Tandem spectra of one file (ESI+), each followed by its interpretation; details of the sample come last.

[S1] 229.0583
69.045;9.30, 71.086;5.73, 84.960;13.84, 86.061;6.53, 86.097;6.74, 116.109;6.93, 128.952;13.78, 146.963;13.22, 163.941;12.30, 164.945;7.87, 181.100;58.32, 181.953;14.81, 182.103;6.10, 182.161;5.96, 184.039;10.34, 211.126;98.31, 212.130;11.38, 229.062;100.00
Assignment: By mass alone: 86.061 C4H8NO+, 69.045 C3H5N2+. It comes off at 1.6 min.

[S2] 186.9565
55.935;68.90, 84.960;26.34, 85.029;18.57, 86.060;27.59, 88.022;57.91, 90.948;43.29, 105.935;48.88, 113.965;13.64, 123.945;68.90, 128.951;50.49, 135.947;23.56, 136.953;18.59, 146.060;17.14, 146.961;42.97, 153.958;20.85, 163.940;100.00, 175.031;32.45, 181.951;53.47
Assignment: Likely inorganic or metal-containing ion. Estimated probability 0.80. It comes off at 1.6 min.

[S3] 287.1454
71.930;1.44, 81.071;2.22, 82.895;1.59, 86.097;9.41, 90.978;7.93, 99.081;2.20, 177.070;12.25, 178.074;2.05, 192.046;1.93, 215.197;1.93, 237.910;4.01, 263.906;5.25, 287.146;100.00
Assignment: By mass alone: 99.081 C6H11O+, 86.097 C5H12N+, 81.071 C6H9+. It comes off at 1.7 min.

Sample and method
Sample origin: Homo sapiens
Mass spectrometer: Q Exactive
Preparation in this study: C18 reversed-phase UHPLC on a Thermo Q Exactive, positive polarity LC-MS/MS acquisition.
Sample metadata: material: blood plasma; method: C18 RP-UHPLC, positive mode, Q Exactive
Study: ONR HumanStudy
